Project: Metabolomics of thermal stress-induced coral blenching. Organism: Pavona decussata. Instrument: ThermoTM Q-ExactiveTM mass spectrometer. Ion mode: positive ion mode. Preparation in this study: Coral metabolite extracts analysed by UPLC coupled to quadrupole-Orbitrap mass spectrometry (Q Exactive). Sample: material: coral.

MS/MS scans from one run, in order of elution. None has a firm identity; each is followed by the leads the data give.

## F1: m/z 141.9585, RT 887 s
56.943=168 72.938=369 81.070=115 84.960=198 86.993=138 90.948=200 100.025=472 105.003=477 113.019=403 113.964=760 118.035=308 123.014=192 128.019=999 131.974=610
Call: Probably not a sample metabolite as such: iron adduct ion, FeC3H4NO2+. Estimated probability 0.93.

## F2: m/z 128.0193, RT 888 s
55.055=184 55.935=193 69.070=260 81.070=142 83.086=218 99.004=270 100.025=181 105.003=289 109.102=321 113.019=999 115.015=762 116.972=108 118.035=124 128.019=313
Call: Neutral losses: CO to 100.025.

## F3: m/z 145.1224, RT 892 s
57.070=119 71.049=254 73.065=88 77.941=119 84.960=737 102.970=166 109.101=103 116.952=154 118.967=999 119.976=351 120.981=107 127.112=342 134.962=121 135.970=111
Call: C8H17O2+; most likely C8H16O2 as [M+H]+. No structure assigned. Some main peaks are unassigned, so the spectrum may be mixed.

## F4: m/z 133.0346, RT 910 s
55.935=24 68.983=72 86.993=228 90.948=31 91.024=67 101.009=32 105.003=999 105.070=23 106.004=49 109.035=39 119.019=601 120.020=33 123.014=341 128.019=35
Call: Probably not a sample metabolite as such: magnesium adduct ion, MgC3H9O4+. Estimated probability 0.97.

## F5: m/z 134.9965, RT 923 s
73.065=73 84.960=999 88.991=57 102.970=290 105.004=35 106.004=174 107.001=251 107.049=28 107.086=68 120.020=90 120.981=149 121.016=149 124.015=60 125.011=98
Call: Reads as metal adduct ion. Estimated probability 0.83.

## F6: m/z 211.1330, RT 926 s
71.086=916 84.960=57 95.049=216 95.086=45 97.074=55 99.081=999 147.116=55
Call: C12H19O3+; most likely C12H18O3 as [M+H]+. No structure assigned. Estimated probability 0.82.
Annotated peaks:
- 71.086: C5H11+
- 95.049: C6H7O+
- 95.086: C7H11+
- 99.081: C6H11O+
Structure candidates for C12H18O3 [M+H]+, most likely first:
- 0.07 CCCCCC(=O)OC=CC=C(C)C=O (in silico)
- 0.05 2-hexanoylcyclohexane-1,3-dione, CCCCCC(=O)C1C(=O)CCCC1=O
- 0.88 other

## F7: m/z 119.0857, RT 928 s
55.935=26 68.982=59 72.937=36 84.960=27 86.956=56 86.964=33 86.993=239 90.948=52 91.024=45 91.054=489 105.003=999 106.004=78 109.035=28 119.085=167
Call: Neutral losses: C2H4 to 91.054. Fragments with one fitting formula: 91.054 C7H7+. Possible markers: 91.054 (benzyl or tropylium).

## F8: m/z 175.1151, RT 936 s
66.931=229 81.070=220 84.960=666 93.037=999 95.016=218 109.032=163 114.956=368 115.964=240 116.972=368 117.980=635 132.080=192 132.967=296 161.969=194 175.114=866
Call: Unassigned.
